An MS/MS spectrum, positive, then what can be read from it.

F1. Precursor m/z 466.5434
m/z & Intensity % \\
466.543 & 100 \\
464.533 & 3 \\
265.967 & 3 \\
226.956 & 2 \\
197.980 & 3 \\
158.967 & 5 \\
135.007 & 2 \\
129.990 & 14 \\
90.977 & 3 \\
Likely inorganic or metal-containing ion. Retention 11.2 min.

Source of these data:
Source: Homo sapiens
Instrument: impact
Run details: method: C18 RP-UHPLC, positive mode, Bruker Maxis Impact; material: Stool
Title: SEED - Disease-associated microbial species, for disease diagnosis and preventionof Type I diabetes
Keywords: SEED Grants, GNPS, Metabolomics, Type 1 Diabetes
